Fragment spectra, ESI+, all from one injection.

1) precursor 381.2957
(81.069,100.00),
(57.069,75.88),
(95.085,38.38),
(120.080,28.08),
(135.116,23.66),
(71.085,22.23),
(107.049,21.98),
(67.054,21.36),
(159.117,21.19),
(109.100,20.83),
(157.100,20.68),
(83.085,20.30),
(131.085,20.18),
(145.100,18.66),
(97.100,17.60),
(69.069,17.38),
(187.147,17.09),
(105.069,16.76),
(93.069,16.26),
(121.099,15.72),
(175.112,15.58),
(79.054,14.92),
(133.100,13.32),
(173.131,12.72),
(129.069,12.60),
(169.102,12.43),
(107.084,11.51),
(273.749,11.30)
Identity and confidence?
Fragments with one fitting formula: 173.131 C13H17+, 157.100 C12H13+, 145.100 C11H13+, 135.116 C10H15+, 133.100 C10H13+, 131.085 C10H11+, 129.069 C10H9+, 120.080 C8H10N+, 109.100 C8H13+, 107.084 C8H11+, 107.049 C7H7O+, 105.069 C8H9+, 97.100 C7H13+, 95.085 C7H11+, 93.069 C7H9+, 83.085 C6H11+, 81.069 C6H9+, 79.054 C6H7+, 71.085 C5H11+, 69.069 C5H9+, 67.054 C5H7+, 57.069 C4H9+. Commonly read as 120.080 (phenylalanine immonium), though other structures fit. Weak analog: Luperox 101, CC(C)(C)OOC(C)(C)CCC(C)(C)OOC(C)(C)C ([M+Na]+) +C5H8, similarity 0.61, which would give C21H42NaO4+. Retention time: 14.1 min.

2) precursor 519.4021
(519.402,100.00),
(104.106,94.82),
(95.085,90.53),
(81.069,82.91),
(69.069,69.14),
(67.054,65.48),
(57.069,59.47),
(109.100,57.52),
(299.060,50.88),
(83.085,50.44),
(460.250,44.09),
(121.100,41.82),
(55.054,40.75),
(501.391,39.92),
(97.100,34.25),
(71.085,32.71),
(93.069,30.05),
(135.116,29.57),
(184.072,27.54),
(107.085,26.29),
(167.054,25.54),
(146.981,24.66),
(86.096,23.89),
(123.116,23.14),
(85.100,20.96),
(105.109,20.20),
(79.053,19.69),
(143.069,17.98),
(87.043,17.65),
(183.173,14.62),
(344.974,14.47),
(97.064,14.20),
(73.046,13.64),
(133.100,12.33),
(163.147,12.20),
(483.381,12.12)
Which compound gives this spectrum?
Fragments with one fitting formula: 163.147 C12H19+, 143.069 C7H11O3+, 135.116 C10H15+, 133.100 C10H13+, 123.116 C9H15+, 121.100 C9H13+, 109.100 C8H13+, 107.085 C8H11+, 104.106 C5H14NO+, 97.100 C7H13+, 97.064 C6H9O+, 95.085 C7H11+, 93.069 C7H9+, 87.043 C4H7O2+, 86.096 C5H12N+, 85.100 C6H13+, 83.085 C6H11+, 81.069 C6H9+, 79.053 C6H7+, 71.085 C5H11+, 69.069 C5H9+, 67.054 C5H7+, 57.069 C4H9+, 55.054 C4H7+. Commonly read as 104.106 (choline), though other structures fit. Retention time: 14.1 min.

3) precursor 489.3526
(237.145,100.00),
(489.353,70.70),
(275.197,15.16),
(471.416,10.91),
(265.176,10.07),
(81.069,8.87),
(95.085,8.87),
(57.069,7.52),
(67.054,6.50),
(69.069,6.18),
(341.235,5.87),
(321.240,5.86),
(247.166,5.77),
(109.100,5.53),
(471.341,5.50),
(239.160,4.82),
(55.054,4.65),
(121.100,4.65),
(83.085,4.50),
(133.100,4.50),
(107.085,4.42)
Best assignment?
Tentative composition C28H50NaO5+. Estimated probability 0.70. Retention time: 14.0 min.
Peak assignments: 489.353 C28H50NaO5+ precursor; 471.341 C28H48NaO4+ (loss of H2O); 321.240 C20H33O3+; 265.176 C14H26NaO3+; 247.166 C14H24NaO2+; 239.160 C12H24NaO3+; 237.145 C12H22NaO3+; 133.100 C10H13+; 121.100 C9H13+; 109.100 C8H13+; 107.085 C8H11+; 95.085 C7H11+; 83.085 C6H11+; 81.069 C6H9+; 69.069 C5H9+; 67.054 C5H7+; 57.069 C4H9+; 55.054 C4H7+

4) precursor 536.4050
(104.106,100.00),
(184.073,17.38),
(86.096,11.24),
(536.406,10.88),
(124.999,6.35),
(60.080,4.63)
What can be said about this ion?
Probably LPC O-20:1, C28H58NO6P, as [M+H]+. Estimated probability 0.87. Retention time: 14.1 min.
Peak assignments: 536.406 C28H59NO6P+ precursor; 184.073 C5H15NO4P+; 124.999 C2H6O4P+; 104.106 C5H14NO+; 86.096 C5H12N+; 60.080 C3H10N+

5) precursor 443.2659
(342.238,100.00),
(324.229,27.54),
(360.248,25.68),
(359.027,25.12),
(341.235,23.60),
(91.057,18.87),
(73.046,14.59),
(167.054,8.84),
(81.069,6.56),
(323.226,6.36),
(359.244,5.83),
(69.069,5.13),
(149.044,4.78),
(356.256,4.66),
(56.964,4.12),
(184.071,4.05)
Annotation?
Fragments with one fitting formula: 81.069 C6H9+, 69.069 C5H9+. Retention time: 14.1 min.

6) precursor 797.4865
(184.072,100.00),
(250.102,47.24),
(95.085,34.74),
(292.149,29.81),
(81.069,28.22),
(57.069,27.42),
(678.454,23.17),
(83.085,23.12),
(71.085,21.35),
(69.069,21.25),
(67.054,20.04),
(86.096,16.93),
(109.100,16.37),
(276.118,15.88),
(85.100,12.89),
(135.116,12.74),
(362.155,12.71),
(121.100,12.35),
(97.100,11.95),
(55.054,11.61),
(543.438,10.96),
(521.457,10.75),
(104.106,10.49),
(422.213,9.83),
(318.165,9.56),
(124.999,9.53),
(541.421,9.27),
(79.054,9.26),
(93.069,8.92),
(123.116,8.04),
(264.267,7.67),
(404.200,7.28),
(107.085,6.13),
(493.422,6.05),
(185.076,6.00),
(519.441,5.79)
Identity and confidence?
Fragments with one fitting formula: 135.116 C10H15+, 123.116 C9H15+, 121.100 C9H13+, 109.100 C8H13+, 107.085 C8H11+, 104.106 C5H14NO+, 97.100 C7H13+, 95.085 C7H11+, 93.069 C7H9+, 86.096 C5H12N+, 85.100 C6H13+, 83.085 C6H11+, 81.069 C6H9+, 79.054 C6H7+, 71.085 C5H11+, 69.069 C5H9+, 67.054 C5H7+, 57.069 C4H9+, 55.054 C4H7+. Retention time: 14.1 min.

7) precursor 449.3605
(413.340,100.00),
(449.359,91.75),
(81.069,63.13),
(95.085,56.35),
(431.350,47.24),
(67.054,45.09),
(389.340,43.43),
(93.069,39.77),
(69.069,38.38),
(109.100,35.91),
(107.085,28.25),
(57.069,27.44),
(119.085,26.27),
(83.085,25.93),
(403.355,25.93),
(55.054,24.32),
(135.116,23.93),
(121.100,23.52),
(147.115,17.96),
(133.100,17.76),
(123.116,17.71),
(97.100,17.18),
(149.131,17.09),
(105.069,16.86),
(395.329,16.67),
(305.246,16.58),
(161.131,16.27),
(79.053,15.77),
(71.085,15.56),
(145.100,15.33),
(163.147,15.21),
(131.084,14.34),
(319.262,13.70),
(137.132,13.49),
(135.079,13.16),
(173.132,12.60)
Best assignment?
Ion formula C28H49O4+; adduct and structure open. Estimated probability 1.00. Retention time: 14.1 min.
Peak assignments: 449.359 C28H49O4+ precursor; 431.350 C28H47O3+ (loss of H2O); 403.355 C27H47O2+ (loss of CH2O2); 305.246 C20H33O2+; 173.132 C13H17+; 163.147 C12H19+; 161.131 C12H17+; 149.131 C11H17+; 147.115 C11H15+; 145.100 C11H13+; 137.132 C10H17+; 135.116 C10H15+; 135.079 C9H11O+; 133.100 C10H13+; 131.084 C10H11+; 123.116 C9H15+; 121.100 C9H13+; 119.085 C9H11+; 109.100 C8H13+; 107.085 C8H11+; 105.069 C8H9+; 97.100 C7H13+; 95.085 C7H11+; 93.069 C7H9+; 83.085 C6H11+; 81.069 C6H9+; 79.053 C6H7+; 71.085 C5H11+; 69.069 C5H9+; 67.054 C5H7+; 57.069 C4H9+; 55.054 C4H7+

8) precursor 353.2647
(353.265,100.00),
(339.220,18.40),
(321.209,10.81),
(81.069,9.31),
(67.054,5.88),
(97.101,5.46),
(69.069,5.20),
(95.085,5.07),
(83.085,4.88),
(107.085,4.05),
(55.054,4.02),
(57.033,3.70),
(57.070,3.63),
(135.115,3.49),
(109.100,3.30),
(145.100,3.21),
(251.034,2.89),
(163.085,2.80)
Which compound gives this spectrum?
Tentative composition C19H38NaO4+. A better scan would help confirm this. Estimated probability 0.77. Retention time: 14.1 min.
Peak assignments: 353.265 C19H38NaO4+ precursor; 145.100 C11H13+; 135.115 C10H15+; 109.100 C8H13+; 107.085 C8H11+; 97.101 C7H13+; 95.085 C7H11+; 83.085 C6H11+; 81.069 C6H9+; 69.069 C5H9+; 67.054 C5H7+; 57.070 C4H9+; 57.033 C3H5O+; 55.054 C4H7+

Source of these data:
Sample origin: Homo sapiens
Acquired on: Orbitrap Fusion Lumos
Study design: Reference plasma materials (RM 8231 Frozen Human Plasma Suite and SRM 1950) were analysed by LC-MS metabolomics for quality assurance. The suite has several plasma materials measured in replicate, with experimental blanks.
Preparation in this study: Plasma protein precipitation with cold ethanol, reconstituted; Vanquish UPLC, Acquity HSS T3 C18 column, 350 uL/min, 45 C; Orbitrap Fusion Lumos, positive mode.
Sample metadata: material: plasma (NIST RM 8231 suite); group: suite 1 material B; method: C18 HSS T3, positive mode; extract: cold ethanol protein precipitation
Study: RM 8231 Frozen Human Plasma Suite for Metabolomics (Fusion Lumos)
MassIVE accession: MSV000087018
